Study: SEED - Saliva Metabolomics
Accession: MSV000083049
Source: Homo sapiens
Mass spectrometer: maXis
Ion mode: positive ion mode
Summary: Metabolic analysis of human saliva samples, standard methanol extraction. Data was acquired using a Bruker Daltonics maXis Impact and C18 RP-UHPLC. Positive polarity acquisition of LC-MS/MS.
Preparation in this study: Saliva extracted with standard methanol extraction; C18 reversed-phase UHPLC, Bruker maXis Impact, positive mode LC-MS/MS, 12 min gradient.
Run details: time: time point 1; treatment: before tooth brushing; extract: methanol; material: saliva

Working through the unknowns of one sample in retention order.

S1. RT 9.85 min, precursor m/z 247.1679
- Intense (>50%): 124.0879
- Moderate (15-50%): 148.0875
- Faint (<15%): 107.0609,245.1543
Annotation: Best ion formula, uncertain: C12H19N6+.
Annotated peaks: 148.0875: C8H10N3+ loss of C4H9N3; 124.0879: C6H10N3+ loss of C6H9N3; 107.0609: C6H7N2+ loss of C6H12N4

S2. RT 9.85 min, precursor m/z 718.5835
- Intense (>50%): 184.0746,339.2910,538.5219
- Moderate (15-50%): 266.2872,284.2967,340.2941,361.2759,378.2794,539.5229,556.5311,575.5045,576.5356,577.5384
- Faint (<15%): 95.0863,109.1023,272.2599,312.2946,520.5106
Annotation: Losses from the precursor: C6H10O5 to 556.5311, C6H12O6 to 538.5219. Tentative formulas, best first: C40H80NO9+ (83% of fragment height). Top candidate: [M+H]+ of C40H79NO9. If C40H80NO9+: fragment formulas: 576.5356 C37H70NO3+, 575.5045 C37H67O4+, 556.5311 C34H70NO4+, 538.5219 C34H68NO3+, 520.5106 C34H66NO2+, 378.2794 C26H36NO+, 361.2759 C23H37O3+, 339.2910 C21H39O3+, 284.2967 C18H38NO+, 272.2599 C16H34NO2+, 109.1023 C8H13+, 95.0863 C7H11+. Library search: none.

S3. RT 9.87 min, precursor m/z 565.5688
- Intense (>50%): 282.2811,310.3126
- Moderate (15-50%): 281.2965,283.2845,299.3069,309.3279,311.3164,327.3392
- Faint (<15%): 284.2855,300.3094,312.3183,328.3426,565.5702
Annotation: [M+H]+ of C36H72N2O2; probably N-[2-(hexadecanoylamino)ethyl]octadecanamide, CCCCCCCCCCCCCCCCCC(=O)NCCNC(=O)CCCCCCCCCCCCCCC or a near isomer.
Candidates for C36H72N2O2 [M+H]+, with the chance of each: N-[2-(hexadecanoylamino)ethyl]octadecanamide, CCCCCCCCCCCCCCCCCC(=O)NCCNC(=O)CCCCCCCCCCCCCCC, p=0.73; something else, p=0.27
Annotated peaks: 565.5702: C36H73N2O2+ precursor; 327.3392: C20H43N2O+; 310.3126: C20H40NO+; 309.3279: C20H41N2+; 299.3069: C18H39N2O+; 282.2811: C18H36NO+; 281.2965: C18H37N2+

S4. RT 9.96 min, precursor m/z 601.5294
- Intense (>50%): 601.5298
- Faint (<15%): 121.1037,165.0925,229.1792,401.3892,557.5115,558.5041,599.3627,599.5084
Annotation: Likely inorganic or metal-containing ion. A better scan would help confirm this.

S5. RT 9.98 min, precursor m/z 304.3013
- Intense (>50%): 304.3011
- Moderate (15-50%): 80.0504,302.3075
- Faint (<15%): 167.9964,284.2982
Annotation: [M]+ of C21H38N: Cetylpyridinium, CCCCCCCCCCCCCCCC[n+]1ccccc1, or an isomer much like it.

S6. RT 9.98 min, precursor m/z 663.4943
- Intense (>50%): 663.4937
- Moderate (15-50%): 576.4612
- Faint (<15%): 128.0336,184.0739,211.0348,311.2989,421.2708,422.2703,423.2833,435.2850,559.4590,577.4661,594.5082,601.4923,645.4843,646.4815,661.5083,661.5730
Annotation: [M+Na]+ of C36H68N2O7; a weak lead is Topostin D (D640), CCCCCCCCCCCCCC(CC(=O)NCC(=O)NC(CO)C(=O)O)OC(=O)CCCCCCCCCCCC(C)C or something close to it.
Candidates for C36H68N2O7 [M+Na]+, with the chance of each: CC(C)CCCCCCCCCCCC(=O)OC(CCCCCCCCCCC(C)C)CC(=O)NCC(=O)NC(CO)C(=O)O, p=0.30; Topostin D (D640), CCCCCCCCCCCCCC(CC(=O)NCC(=O)NC(CO)C(=O)O)OC(=O)CCCCCCCCCCCC(C)C, p=0.11; NAGlySer 15:0/16:0, CCCCCCCCCCCCCCC(=O)OC(CCCCCCCC)CCCCCCC(=O)NCC(=O)NC(CO)C(=O)O, p=0.04; CC(C)CCCCCCCCCCCC(CC(=O)NCC(=O)NC(CO)C(=O)O)OC(=O)CCCCCCCCCCC(C)C (in silico), p=0.03; something else, p=0.52
Annotated peaks: 663.4937: C36H68N2NaO7+ precursor; 645.4843: C36H66N2NaO6+ loss of H2O; 601.4923: C35H66N2NaO4+ loss of CH2O3; 576.4612: C33H63NNaO5+ loss of C3H5NO2; 559.4590: C32H63O7+ loss of C4H5N2Na; 435.2850: C22H40N2NaO5+; 423.2833: C21H40N2NaO5+; 421.2708: C21H38N2NaO5+; 211.0348: C8H7N2O5+

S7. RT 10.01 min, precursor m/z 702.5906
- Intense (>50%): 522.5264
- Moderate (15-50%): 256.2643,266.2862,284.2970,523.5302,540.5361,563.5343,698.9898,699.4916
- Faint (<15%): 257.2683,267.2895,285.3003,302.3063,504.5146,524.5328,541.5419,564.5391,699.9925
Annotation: A weak lead: HexCer 34:0;O2, C40H79NO8, [M+H]+.
Annotated peaks: 540.5361: C34H70NO3+ loss of C6H10O5; 522.5264: C34H68NO2+ loss of C6H12O6; 504.5146: C34H66NO+ loss of C6H14O7; 302.3063: C18H40NO2+; 284.2970: C18H38NO+; 266.2862: C18H36N+; 256.2643: C16H34NO+

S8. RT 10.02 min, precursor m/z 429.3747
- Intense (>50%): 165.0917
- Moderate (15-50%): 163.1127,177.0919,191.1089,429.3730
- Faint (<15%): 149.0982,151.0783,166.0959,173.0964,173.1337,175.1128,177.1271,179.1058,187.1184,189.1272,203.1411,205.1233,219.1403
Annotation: Ion C29H49O2+, likely [M+H]+ of C29H48O2; structure open.
Candidates for C29H48O2 [M+H]+, with the chance of each: C=C(C)CCCC(C)CCCC(C)CCCC1(C)CCc2c(C)c(O)c(C)c(C)c2O1, p=0.30; C=C(C)C(CCC(C)CCCC(C)C)CCC1(C)CCc2c(C)c(O)c(C)c(C)c2O1, p=0.03; something else, p=0.67
Annotated peaks: 429.3730: C29H49O2+ precursor; 205.1233: C13H17O2+; 177.1271: C12H17O+; 177.0919: C11H13O2+; 175.1128: C12H15O+; 165.0917: C10H13O2+; 163.1127: C11H15O+

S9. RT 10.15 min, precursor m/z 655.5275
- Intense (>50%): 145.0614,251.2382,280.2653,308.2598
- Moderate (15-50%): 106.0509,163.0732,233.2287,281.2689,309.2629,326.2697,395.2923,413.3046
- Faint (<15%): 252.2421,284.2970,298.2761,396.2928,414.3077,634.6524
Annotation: Ion C37H71N2O7+, likely [M+H]+ of C37H70N2O7; structure open.
Candidates for C37H70N2O7 [M+H]+, with the chance of each: CC(C)CCCCCCCCCCCC(=O)OC(CCCCCCCCCCCC(C)C)CC(=O)NCC(=O)NC(CO)C(=O)O, p=0.30; NAGlySer 15:0/17:0, CCCCCCCCCCCCCCC(=O)OC(CCCCCCCC)CCCCCCCC(=O)NCC(=O)NC(CO)C(=O)O, p=0.03; something else, p=0.67
Annotated peaks: 395.2923: C22H39N2O4+; 326.2697: C19H36NO3+; 308.2598: C19H34NO2+; 298.2761: C18H36NO2+; 284.2970: C18H38NO+; 280.2653: C18H34NO+; 251.2382: C17H31O+; 145.0614: C5H9N2O3+; 106.0509: C3H8NO3+

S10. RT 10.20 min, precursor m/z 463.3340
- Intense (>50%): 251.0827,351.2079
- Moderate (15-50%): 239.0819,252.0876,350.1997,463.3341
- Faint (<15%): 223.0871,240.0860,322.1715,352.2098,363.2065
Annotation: [M+H]+ of C30H42N2O2; a weak lead is 1,4-bis(octylamino)anthracene-9,10-dione, CCCCCCCCNc1ccc(NCCCCCCCC)c2c1C(=O)c1ccccc1C2=O or something close to it.
Candidates for C30H42N2O2 [M+H]+, with the chance of each: 1,4-bis(octylamino)anthracene-9,10-dione, CCCCCCCCNc1ccc(NCCCCCCCC)c2c1C(=O)c1ccccc1C2=O, p=0.26; 1,4-bis(2-ethylhexylamino)anthracene-9,10-dione, CCCCC(CC)CNc1ccc(NCC(CC)CCCC)c2c1C(=O)c1ccccc1C2=O, p=0.26; something else, p=0.48
Annotated peaks: 463.3341: C30H43N2O2+ precursor; 363.2065: C23H27N2O2+ loss of C7H16; 351.2079: C22H27N2O2+ loss of C8H16; 350.1997: C22H26N2O2+•; 251.0827: C15H11N2O2+; 239.0819: C14H11N2O2+

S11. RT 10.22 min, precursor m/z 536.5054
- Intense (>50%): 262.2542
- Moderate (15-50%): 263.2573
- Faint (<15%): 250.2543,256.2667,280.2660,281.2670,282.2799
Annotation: A weak lead: Cer 34:2;O2, C34H65NO3, [M+H]+.
Annotated peaks: 282.2799: C18H36NO+; 262.2542: C18H32N+; 250.2543: C17H32N+

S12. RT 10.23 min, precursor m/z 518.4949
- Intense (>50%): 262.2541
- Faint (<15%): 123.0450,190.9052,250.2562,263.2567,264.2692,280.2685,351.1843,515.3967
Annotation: A weak lead: Cer 34:2;O2, C34H65NO3, [M+H-H2O]+. A better scan would help confirm this.
Annotated peaks: 264.2692: C18H34N+; 262.2541: C18H32N+; 123.0450: C7H7O2+

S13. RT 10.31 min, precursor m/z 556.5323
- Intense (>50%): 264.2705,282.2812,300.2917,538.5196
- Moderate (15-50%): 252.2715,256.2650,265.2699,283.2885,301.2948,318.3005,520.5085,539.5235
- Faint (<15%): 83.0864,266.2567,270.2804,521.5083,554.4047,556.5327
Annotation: A weak lead: Cer 34:0;O3, C34H69NO4, [M+H]+.
Annotated peaks: 556.5327: C34H70NO4+ precursor; 538.5196: C34H68NO3+ loss of H2O; 520.5085: C34H66NO2+ loss of 2 H2O; 318.3005: C18H40NO3+; 300.2917: C18H38NO2+; 282.2812: C18H36NO+; 270.2804: C17H36NO+; 264.2705: C18H34N+; 256.2650: C16H34NO+; 83.0864: C6H11+

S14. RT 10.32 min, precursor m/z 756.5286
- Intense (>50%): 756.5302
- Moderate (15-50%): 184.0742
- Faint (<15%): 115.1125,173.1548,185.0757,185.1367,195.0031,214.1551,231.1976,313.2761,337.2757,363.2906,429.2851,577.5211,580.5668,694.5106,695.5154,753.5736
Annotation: By mass alone: 173.1548 C10H21O2+, 115.1125 C7H15O+. No formula scored well. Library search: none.

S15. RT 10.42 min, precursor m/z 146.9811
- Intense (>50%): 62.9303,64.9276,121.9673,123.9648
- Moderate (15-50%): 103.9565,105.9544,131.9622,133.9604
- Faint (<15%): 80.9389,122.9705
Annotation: Likely inorganic or metal-containing ion.

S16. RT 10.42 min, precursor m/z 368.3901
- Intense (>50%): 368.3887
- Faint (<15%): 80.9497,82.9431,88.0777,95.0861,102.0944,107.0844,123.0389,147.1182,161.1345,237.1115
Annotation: Best ion formula, uncertain: C24H50NO+. A better scan would help confirm this.

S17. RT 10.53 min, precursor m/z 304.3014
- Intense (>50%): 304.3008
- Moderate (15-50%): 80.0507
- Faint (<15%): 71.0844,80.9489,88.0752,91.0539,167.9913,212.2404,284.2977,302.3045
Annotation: Composition C21H38N+; not identified further. A better scan would help confirm this.
Candidates for C21H38N [M]+, with the chance of each: Cetylpyridinium, CCCCCCCCCCCCCCCC[n+]1ccccc1, p=0.31; 1-(3-methylpentadecyl)pyridin-1-ium, CCCCCCCCCCCCC(C)CC[n+]1ccccc1, p=0.05; 1-[(4S)-4-methylpentadecyl]pyridin-1-ium, CCCCCCCCCCCC(C)CCC[n+]1ccccc1, p=0.04; something else, p=0.60
Annotated peaks: 304.3008: C21H38N+ precursor; 91.0539: C7H7+; 80.0507: C5H6N+

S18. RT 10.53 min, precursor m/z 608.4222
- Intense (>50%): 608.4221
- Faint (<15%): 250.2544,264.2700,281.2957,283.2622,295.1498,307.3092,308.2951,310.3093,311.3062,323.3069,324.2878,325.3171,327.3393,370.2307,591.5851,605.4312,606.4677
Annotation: Best ion formula, uncertain: C36H60NNaO3P+. This ion alone may not settle the call.

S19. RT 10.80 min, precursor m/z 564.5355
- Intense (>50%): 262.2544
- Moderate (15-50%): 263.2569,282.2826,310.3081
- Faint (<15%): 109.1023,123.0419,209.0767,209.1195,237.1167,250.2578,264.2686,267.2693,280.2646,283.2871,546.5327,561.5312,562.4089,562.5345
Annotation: Ion C36H70NO3+, likely [M+H]+ of C36H69NO3; structure open. A better scan would help confirm this.
Annotated peaks: 280.2646: C18H34NO+; 267.2693: C18H35O+; 264.2686: C18H34N+; 262.2544: C18H32N+; 109.1023: C8H13+

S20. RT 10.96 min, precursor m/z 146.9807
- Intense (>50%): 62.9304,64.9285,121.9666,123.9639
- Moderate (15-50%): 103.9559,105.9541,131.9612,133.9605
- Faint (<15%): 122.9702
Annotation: Likely inorganic or metal-containing ion.

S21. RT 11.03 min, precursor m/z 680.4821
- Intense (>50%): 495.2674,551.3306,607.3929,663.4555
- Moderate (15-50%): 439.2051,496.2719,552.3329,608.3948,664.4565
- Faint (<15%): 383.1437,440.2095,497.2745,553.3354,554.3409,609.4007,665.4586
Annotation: Likely Tris(2,4-di-tert-butylphenyl)phosphate, CC(C)(C)c1ccc(OP(=O)(Oc2ccc(C(C)(C)C)cc2C(C)(C)C)Oc2ccc(C(C)(C)C)cc2C(C)(C)C)c(C(C)(C)C)c1 (C42H63O4P, [M+NH4]+). Class: Organic phosphoric acids and derivatives.
Candidates for C42H63O4P [M+NH4]+, with the chance of each: Tris(2,4-di-tert-butylphenyl)phosphate, CC(C)(C)c1ccc(OP(=O)(Oc2ccc(C(C)(C)C)cc2C(C)(C)C)Oc2ccc(C(C)(C)C)cc2C(C)(C)C)c(C(C)(C)C)c1, p=0.80; something else, p=0.20
Annotated peaks: 663.4555: C42H64O4P+ loss of NH3; 607.3929: C38H56O4P+ loss of C4H11N; 551.3306: C34H48O4P+ loss of C8H19N; 495.2674: C30H40O4P+ loss of C12H27N; 439.2051: C26H32O4P+

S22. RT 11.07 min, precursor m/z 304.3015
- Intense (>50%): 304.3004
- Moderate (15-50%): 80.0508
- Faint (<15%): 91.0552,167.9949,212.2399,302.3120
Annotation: Best ion formula, uncertain: C21H38N+.

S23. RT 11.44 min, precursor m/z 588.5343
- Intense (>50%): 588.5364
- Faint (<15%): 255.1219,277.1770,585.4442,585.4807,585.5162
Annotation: Best ion formula, uncertain: C38H70NO3+. A better scan would help confirm this.

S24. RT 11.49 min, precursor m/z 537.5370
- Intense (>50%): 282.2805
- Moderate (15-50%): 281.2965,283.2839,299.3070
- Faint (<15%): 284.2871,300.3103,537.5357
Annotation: [M+H]+ of C34H68N2O2; a weak lead is N-[2-(hexadecanoylamino)ethyl]hexadecanamide, CCCCCCCCCCCCCCCC(=O)NCCNC(=O)CCCCCCCCCCCCCCC or something close to it. Class: Fatty Acyls.
Candidates for C34H68N2O2 [M+H]+, with the chance of each: N-[2-(hexadecanoylamino)ethyl]hexadecanamide, CCCCCCCCCCCCCCCC(=O)NCCNC(=O)CCCCCCCCCCCCCCC, p=0.68; something else, p=0.32
Annotated peaks: 537.5357: C34H69N2O2+ precursor; 299.3070: C18H39N2O+; 282.2805: C18H36NO+; 281.2965: C18H37N2+

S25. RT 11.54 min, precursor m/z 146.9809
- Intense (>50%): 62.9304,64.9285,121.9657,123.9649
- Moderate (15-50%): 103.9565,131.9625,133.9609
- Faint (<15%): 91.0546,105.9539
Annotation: Likely inorganic or metal-containing ion.
